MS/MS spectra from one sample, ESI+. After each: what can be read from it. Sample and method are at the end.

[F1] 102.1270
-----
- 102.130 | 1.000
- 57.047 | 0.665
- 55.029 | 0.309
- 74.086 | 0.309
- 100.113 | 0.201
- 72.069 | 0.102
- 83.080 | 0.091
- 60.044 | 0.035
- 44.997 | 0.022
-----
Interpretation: Small ions: 100.113 C6H14N+. No confident formula. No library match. Eluted at 13.3 min.

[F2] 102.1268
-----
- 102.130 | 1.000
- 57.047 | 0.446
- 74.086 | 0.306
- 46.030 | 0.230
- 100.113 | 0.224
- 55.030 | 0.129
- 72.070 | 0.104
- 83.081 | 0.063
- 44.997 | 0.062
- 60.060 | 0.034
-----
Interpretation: No confident formula. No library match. Eluted at 13.0 min.

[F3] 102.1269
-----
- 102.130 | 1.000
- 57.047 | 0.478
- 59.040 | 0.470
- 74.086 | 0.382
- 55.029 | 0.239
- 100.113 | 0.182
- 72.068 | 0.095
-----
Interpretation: Small ions: 100.113 C6H14N+. No confident formula. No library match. Eluted at 12.9 min.

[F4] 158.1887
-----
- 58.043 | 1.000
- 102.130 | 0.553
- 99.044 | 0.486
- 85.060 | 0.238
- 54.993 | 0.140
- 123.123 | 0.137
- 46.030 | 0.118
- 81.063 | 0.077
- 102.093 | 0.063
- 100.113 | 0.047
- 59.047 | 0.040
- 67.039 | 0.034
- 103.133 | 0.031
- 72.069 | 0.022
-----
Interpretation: Tentative composition C10H24N+. Some main peaks are unassigned, so the spectrum may be mixed. Eluted at 12.5 min.

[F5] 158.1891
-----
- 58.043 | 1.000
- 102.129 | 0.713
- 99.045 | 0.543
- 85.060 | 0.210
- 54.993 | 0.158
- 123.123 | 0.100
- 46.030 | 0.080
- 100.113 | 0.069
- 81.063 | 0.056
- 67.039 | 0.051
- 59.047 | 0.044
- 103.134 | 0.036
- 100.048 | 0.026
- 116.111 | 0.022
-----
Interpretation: Tentative composition C10H24N+. Some main peaks are unassigned, so the spectrum may be mixed. Eluted at 12.4 min.

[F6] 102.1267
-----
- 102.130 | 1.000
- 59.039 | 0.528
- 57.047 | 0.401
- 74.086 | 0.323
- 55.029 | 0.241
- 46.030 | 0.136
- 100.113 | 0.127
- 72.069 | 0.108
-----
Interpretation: No confident formula. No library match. Eluted at 12.7 min.

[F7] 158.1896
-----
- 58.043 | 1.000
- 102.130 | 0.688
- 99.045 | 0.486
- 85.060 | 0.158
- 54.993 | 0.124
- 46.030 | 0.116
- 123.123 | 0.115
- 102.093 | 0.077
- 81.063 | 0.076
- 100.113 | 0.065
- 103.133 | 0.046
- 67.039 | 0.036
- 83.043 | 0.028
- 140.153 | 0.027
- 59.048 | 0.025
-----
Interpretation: Tentative composition C10H24N+. Some main peaks are unassigned, so the spectrum may be mixed. Eluted at 12.8 min.

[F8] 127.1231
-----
- 72.069 | 1.000
- 55.030 | 0.508 C2H3N2+ (C5H12 lost)
- 60.024 | 0.198
- 69.056 | 0.136
- 46.031 | 0.060
- 82.059 | 0.052
- 99.092 | 0.047 C5H11N2+ (C2H4 lost)
- 86.092 | 0.039
- 68.035 | 0.024
-----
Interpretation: Tentative composition C7H15N2+. Eluted at 12.8 min.

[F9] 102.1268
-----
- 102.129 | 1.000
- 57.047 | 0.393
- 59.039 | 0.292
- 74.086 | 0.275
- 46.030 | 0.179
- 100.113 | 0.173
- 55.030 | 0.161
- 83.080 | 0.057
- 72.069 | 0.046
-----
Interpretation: Tentative composition C6H16N+. A better scan would help confirm this. Some main peaks are unassigned, so the spectrum may be mixed. Eluted at 14.0 min.

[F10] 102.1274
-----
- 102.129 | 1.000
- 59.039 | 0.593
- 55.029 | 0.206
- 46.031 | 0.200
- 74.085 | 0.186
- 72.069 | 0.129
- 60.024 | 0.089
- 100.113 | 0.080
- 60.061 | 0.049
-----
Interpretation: Tentative composition C6H16N+. A better scan would help confirm this. Some main peaks are unassigned, so the spectrum may be mixed. Eluted at 12.7 min.

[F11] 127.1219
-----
- 72.069 | 1.000
- 55.029 | 0.481 C2H3N2+ (C5H12 lost)
- 57.047 | 0.292
- 69.056 | 0.208
- 60.024 | 0.126
- 58.043 | 0.100
- 86.092 | 0.080
- 46.031 | 0.078
- 82.059 | 0.068
- 99.093 | 0.059 C5H11N2+ (C2H4 lost)
- 73.074 | 0.043
-----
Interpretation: C7H15N2+; most likely C7H14N2 as [M+H]+. No structure assigned. Eluted at 13.9 min.

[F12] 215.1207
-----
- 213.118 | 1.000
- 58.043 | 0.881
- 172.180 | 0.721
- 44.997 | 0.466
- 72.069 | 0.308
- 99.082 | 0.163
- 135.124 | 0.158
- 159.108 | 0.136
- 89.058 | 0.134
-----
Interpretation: Small ions: 99.082 C6H11O+. No confident formula. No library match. Eluted at 13.1 min.

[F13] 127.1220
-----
- 72.069 | 1.000
- 55.029 | 0.380 C2H3N2+ (C5H12 lost)
- 57.047 | 0.284
- 69.056 | 0.177
- 60.024 | 0.141
- 46.031 | 0.087
- 82.060 | 0.066
- 86.092 | 0.056
- 54.008 | 0.047
- 59.039 | 0.039
- 99.093 | 0.027
- 108.084 | 0.026
- 71.048 | 0.025
-----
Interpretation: C7H15N2+; most likely C7H14N2 as [M+H]+. No structure assigned. Eluted at 14.1 min.

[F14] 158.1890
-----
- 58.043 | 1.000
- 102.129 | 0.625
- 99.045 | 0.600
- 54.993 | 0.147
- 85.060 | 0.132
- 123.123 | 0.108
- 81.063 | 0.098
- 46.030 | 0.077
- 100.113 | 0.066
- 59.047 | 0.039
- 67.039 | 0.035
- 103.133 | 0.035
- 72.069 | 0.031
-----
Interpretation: Tentative composition C10H24N+. Some main peaks are unassigned, so the spectrum may be mixed. Eluted at 12.2 min.

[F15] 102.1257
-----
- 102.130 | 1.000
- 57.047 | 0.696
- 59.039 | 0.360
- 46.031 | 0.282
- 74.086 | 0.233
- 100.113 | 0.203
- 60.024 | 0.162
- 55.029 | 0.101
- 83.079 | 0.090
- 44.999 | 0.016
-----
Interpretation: No confident formula. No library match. Eluted at 13.7 min.

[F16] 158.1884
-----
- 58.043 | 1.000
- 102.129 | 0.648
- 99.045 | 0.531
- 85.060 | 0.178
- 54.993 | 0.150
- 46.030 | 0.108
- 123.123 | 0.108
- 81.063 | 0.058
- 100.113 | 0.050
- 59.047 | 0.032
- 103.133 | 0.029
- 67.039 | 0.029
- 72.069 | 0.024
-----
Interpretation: Tentative composition C10H24N+. Some main peaks are unassigned, so the spectrum may be mixed. Eluted at 12.4 min.

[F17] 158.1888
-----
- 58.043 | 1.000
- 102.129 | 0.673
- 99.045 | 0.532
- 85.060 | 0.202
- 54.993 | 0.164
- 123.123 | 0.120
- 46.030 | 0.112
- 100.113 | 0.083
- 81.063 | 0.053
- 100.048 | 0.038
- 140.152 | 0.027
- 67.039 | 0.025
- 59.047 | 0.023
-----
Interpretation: Tentative composition C10H24N+. Some main peaks are unassigned, so the spectrum may be mixed. Eluted at 13.6 min.

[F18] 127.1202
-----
- 72.069 | 1.000
- 55.029 | 0.541 C2H3N2+ (C5H12 lost)
- 57.047 | 0.299
- 60.024 | 0.215
- 69.056 | 0.119
- 82.059 | 0.091
- 99.092 | 0.086 C5H11N2+ (C2H4 lost)
- 46.030 | 0.059
- 86.094 | 0.036
- 83.056 | 0.027
-----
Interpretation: C7H15N2+; most likely C7H14N2 as [M+H]+. No structure assigned. Eluted at 13.2 min.

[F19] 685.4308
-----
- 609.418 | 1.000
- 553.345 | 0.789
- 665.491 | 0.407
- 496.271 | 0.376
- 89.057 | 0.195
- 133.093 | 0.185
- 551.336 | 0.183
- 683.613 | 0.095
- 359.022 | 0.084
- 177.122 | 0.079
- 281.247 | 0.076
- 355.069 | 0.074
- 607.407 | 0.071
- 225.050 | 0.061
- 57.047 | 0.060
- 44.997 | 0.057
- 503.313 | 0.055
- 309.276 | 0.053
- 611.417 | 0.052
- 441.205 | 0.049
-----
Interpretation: Likely Tris(2,4-di-tert-butylphenyl)phosphate, CC(C)(C)c1ccc(OP(=O)(Oc2ccc(C(C)(C)C)cc2C(C)(C)C)Oc2ccc(C(C)(C)C)cc2C(C)(C)C)c(C(C)(C)C)c1 (C42H63O4P, [M+Na]+). This ion alone may not settle the call. Eluted at 12.0 min.

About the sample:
Species: Taonia atomaria
Acquired on: LCMS-qTOF
Preparation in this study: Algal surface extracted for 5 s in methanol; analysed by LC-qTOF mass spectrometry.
Study design: Surface metabolites of the brown alga Taonia atomaria were extracted by a brief methanol dip as part of the EMBRC-France EMPREINTES project.
This injection: material: algal surface extract; extract: methanol, 5 s surface dip
Dataset: Taonia atomaria EMPREINTES project
